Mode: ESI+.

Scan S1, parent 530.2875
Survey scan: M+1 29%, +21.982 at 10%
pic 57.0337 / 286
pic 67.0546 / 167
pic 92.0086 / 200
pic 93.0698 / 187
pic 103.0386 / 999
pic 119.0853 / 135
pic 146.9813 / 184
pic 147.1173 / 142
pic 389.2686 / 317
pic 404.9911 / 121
Tentative composition C26H45NO8P+. Likely class: Glycerophospholipids. It comes off at 308 s. Energy setting: 30.
Peak formulas, by exact mass: 389.2686 C24H37O4+ loss of C2H8NO4P | 147.1173 C11H15+ | 119.0853 C9H11+ | 103.0386 C4H7O3+ | 93.0698 C7H9+ | 67.0546 C5H7+ | 57.0337 C3H5O+

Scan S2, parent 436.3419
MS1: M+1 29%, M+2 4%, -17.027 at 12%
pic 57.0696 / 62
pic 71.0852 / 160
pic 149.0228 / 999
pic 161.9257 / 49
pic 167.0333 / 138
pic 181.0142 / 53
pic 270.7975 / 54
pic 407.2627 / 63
Ion C26H46NO4+, likely [M+NH4]+ of C26H42O4; structure open. Likely class: Benzene and substituted derivatives. It comes off at 292 s. Energy setting: 30.
Peak formulas, by exact mass: 167.0333 C8H7O4+ | 149.0228 C8H5O3+ | 71.0852 C5H11+ | 57.0696 C4H9+
Structure candidates for C26H42O4 [M+NH4]+, most likely first: Dinonyl phthalate, CCCCCCCCCOC(=O)c1ccccc1C(=O)OCCCCCCCCC (0.11) | Octyl decyl phthalate, CCCCCCCCCCOC(=O)c1ccccc1C(=O)OCCCCCCCC (0.05) | 1-O-heptyl 2-O-undecyl benzene-1,2-dicarboxylate, CCCCCCCCCCCOC(=O)c1ccccc1C(=O)OCCCCCCC (0.04) | bis(2-ethylheptyl) benzene-1,2-dicarboxylate, CCCCCC(CC)COC(=O)c1ccccc1C(=O)OCC(CC)CCCCC (0.03) | not listed (0.77)

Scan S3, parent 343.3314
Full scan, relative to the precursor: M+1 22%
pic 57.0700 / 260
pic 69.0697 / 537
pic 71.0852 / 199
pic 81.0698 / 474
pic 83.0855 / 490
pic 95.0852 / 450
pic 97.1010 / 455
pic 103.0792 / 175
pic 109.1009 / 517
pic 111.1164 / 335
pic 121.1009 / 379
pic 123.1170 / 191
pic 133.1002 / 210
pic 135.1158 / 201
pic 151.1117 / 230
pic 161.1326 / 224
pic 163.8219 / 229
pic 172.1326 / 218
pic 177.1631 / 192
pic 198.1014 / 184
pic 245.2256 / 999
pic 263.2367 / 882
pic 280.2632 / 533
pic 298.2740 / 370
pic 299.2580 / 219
Tentative composition C20H43N2O2+. This scan alone may not settle the call. It comes off at 315 s. Energy setting: 30.
Peak formulas, by exact mass: 298.2740 C18H36NO2+ loss of C2H7N | 280.2632 C18H34NO+ loss of C2H9NO | 177.1631 C13H21+ loss of C7H22N2O2 | 172.1326 C9H18NO2+ loss of C11H25N | 161.1326 C12H17+ loss of C8H26N2O2 | 151.1117 C10H15O+ loss of C10H28N2O | 135.1158 C10H15+ | 133.1002 C10H13+ | 123.1170 C9H15+ | 121.1009 C9H13+ | 111.1164 C8H15+ | 109.1009 C8H13+ | 97.1010 C7H13+ | 95.0852 C7H11+ | 83.0855 C6H11+ | 81.0698 C6H9+ | 71.0852 C5H11+ | 69.0697 C5H9+ | 57.0700 C4H9+

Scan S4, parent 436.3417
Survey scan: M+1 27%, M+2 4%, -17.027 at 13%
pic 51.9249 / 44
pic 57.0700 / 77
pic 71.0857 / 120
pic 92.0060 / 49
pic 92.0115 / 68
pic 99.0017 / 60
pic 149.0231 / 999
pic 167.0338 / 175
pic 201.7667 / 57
Ion C26H46NO4+, likely [M+NH4]+ of C26H42O4; structure open. Likely class: Benzene and substituted derivatives. It comes off at 311 s. Energy setting: 30.
Peak formulas, by exact mass: 167.0338 C8H7O4+ | 149.0231 C8H5O3+ | 71.0857 C5H11+ | 57.0700 C4H9+
Structure candidates for C26H42O4 [M+NH4]+, most likely first: Dinonyl phthalate, CCCCCCCCCOC(=O)c1ccccc1C(=O)OCCCCCCCCC (0.11) | Octyl decyl phthalate, CCCCCCCCCCOC(=O)c1ccccc1C(=O)OCCCCCCCC (0.05) | 1-O-heptyl 2-O-undecyl benzene-1,2-dicarboxylate, CCCCCCCCCCCOC(=O)c1ccccc1C(=O)OCCCCCCC (0.04) | bis(2-ethylheptyl) benzene-1,2-dicarboxylate, CCCCCC(CC)COC(=O)c1ccccc1C(=O)OCC(CC)CCCCC (0.03) | not listed (0.77)

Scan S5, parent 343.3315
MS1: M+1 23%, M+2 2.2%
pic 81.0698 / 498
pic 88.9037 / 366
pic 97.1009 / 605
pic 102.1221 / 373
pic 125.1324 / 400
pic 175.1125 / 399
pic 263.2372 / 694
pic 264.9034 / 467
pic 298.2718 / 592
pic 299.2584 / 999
Tentative composition C20H43N2O2+. This scan alone may not settle the call. Much of the strong signal is not assigned to this ion. It comes off at 296 s. Energy setting: 30.

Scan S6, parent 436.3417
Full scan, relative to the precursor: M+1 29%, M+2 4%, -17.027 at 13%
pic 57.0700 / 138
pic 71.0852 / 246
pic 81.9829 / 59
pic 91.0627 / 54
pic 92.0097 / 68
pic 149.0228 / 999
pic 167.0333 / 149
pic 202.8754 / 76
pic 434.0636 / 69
Ion C26H46NO4+, likely [M+NH4]+ of C26H42O4; structure open. Likely class: Benzene and substituted derivatives. It comes off at 317 s. Energy setting: 30.
Peak formulas, by exact mass: 167.0333 C8H7O4+ | 149.0228 C8H5O3+ | 71.0852 C5H11+ | 57.0700 C4H9+
Structure candidates for C26H42O4 [M+NH4]+, most likely first: Dinonyl phthalate, CCCCCCCCCOC(=O)c1ccccc1C(=O)OCCCCCCCCC (0.11) | Octyl decyl phthalate, CCCCCCCCCCOC(=O)c1ccccc1C(=O)OCCCCCCCC (0.05) | 1-O-heptyl 2-O-undecyl benzene-1,2-dicarboxylate, CCCCCCCCCCCOC(=O)c1ccccc1C(=O)OCCCCCCC (0.04) | bis(2-ethylheptyl) benzene-1,2-dicarboxylate, CCCCCC(CC)COC(=O)c1ccccc1C(=O)OCC(CC)CCCCC (0.03) | not listed (0.77)

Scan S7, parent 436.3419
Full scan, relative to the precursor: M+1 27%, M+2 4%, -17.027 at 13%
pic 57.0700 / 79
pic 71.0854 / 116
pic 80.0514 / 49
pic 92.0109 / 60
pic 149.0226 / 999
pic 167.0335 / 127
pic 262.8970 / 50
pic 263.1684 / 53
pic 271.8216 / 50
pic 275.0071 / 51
Ion C26H46NO4+, likely [M+NH4]+ of C26H42O4; structure open. Likely class: Benzene and substituted derivatives. It comes off at 298 s. Energy setting: 30.
Peak formulas, by exact mass: 167.0335 C8H7O4+ | 149.0226 C8H5O3+ | 71.0854 C5H11+ | 57.0700 C4H9+
Structure candidates for C26H42O4 [M+NH4]+, most likely first: Dinonyl phthalate, CCCCCCCCCOC(=O)c1ccccc1C(=O)OCCCCCCCCC (0.11) | Octyl decyl phthalate, CCCCCCCCCCOC(=O)c1ccccc1C(=O)OCCCCCCCC (0.05) | 1-O-heptyl 2-O-undecyl benzene-1,2-dicarboxylate, CCCCCCCCCCCOC(=O)c1ccccc1C(=O)OCCCCCCC (0.04) | bis(2-ethylheptyl) benzene-1,2-dicarboxylate, CCCCCC(CC)COC(=O)c1ccccc1C(=O)OCC(CC)CCCCC (0.03) | not listed (0.77)

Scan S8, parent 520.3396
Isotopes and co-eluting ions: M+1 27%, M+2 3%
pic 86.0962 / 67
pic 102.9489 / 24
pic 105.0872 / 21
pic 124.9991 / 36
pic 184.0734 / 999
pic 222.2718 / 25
Probably LPC 18:2, C26H50NO7P, as [M+H]+. It comes off at 305 s. Energy setting: 30.
Peak formulas, by exact mass: 184.0734 C5H15NO4P+ | 86.0962 C5H12N+

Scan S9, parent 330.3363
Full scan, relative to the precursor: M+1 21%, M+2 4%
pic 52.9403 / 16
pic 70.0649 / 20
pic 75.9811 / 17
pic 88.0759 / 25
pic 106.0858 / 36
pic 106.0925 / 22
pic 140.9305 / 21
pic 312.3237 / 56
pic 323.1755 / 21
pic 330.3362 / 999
Ion formula C20H44NO2+; adduct and structure open. It comes off at 294 s. Energy setting: 30.

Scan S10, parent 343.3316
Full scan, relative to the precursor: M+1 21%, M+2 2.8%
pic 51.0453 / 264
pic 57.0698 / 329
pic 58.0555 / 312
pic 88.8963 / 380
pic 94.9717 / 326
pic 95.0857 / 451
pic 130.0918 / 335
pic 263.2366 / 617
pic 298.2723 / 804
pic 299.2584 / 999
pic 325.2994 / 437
Tentative composition C20H43N2O2+. This scan alone may not settle the call. Much of the strong signal is not assigned to this ion. It comes off at 290 s. Energy setting: 30.

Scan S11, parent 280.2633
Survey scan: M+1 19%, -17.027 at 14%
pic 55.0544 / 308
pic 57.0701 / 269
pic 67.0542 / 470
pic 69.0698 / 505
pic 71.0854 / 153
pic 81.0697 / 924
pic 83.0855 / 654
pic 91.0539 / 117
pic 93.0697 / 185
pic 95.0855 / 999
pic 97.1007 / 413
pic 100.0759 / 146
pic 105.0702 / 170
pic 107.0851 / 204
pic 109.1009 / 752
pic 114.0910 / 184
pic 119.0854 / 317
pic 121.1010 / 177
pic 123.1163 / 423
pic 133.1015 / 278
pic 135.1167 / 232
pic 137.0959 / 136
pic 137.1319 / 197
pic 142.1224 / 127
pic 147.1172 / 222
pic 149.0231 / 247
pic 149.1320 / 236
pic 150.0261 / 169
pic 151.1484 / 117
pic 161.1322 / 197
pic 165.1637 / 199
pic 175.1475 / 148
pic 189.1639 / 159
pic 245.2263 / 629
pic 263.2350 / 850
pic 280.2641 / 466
Tentatively the lipid FA 18:2 amide (C18H33NO, [M+H]+). It comes off at 319 s. Energy setting: 30.
Peak formulas, by exact mass: 280.2641 C18H34NO+ precursor | 245.2263 C18H29+ loss of H2O + NH3 | 165.1637 C12H21+ loss of C6H13NO | 151.1484 C11H19+ loss of C7H15NO | 149.1320 C11H17+ loss of C7H17NO | 147.1172 C11H15+ loss of C7H19NO | 142.1224 C8H16NO+ loss of C10H18 | 137.1319 C10H17+ loss of C8H17NO | 137.0959 C9H13O+ loss of C9H21N | 135.1167 C10H15+ loss of C8H19NO | 133.1015 C10H13+ loss of C8H21NO | 123.1163 C9H15+ loss of C9H19NO | 121.1010 C9H13+ loss of C9H21NO | 119.0854 C9H11+ loss of C9H23NO | 114.0910 C6H12NO+ loss of C12H22 | 109.1009 C8H13+ loss of C10H21NO | 107.0851 C8H11+ loss of C10H23NO | 105.0702 C8H9+ loss of C10H25NO | 100.0759 C5H10NO+ loss of C13H24 | 97.1007 C7H13+ loss of C11H21NO | 95.0855 C7H11+ loss of C11H23NO | 93.0697 C7H9+ loss of C11H25NO | 91.0539 C7H7+ loss of C11H27NO | 83.0855 C6H11+ loss of C12H23NO | 81.0697 C6H9+ loss of C12H25NO | 71.0854 C5H11+ | 69.0698 C5H9+ | 67.0542 C5H7+ | 57.0701 C4H9+ | 55.0544 C4H7+

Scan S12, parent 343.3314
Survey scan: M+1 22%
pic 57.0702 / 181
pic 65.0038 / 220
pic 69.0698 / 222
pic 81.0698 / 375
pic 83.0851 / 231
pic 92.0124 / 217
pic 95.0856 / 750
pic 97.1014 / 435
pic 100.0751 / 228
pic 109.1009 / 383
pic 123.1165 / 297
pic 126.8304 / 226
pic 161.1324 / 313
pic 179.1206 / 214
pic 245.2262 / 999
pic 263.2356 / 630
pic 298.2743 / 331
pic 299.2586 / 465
Tentative composition C20H43N2O2+. This scan alone may not settle the call. It comes off at 302 s. Energy setting: 30.
Peak formulas, by exact mass: 298.2743 C18H36NO2+ loss of C2H7N | 161.1324 C12H17+ loss of C8H26N2O2 | 123.1165 C9H15+ | 109.1009 C8H13+ | 100.0751 C5H10NO+ | 97.1014 C7H13+ | 95.0856 C7H11+ | 83.0851 C6H11+ | 81.0698 C6H9+ | 69.0698 C5H9+ | 57.0702 C4H9+

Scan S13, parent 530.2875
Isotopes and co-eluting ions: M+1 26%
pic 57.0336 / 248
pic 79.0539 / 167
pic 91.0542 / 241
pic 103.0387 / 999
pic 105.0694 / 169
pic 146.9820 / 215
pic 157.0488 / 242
Tentative composition C26H45NO8P+. This scan alone may not settle the call. It comes off at 315 s. Energy setting: 30.
Peak formulas, by exact mass: 157.0488 C7H9O4+ | 105.0694 C8H9+ | 103.0387 C4H7O3+ | 91.0542 C7H7+ | 79.0539 C6H7+ | 57.0336 C3H5O+

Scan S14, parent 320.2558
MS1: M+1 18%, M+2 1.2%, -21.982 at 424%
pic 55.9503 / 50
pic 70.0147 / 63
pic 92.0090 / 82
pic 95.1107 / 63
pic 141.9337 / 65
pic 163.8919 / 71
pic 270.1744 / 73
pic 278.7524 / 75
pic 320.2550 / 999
Ion formula C18H35NNaO2+; adduct and structure open. Another ion of the same compound would help confirm this. It comes off at 303 s. Energy setting: 30.

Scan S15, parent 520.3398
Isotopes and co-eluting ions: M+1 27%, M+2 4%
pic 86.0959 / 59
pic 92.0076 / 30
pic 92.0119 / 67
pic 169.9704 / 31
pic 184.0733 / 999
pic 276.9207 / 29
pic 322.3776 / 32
Probably LPC 18:2, C26H50NO7P, as [M+H]+. It comes off at 292 s. Energy setting: 30.
Peak formulas, by exact mass: 184.0733 C5H15NO4P+ | 86.0959 C5H12N+

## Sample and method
Organism: Mus musculus
Acquired on: Thermo Q Exactive Orbitrap
Sample: strain: 3T3-L1; time: 96 h; material: differentiated adipocytes (cultured cells); genotype: wild type; dose: 100 uM; treatment: odd-chain fatty acid mix (FA 15:0, FA 17:0)
Data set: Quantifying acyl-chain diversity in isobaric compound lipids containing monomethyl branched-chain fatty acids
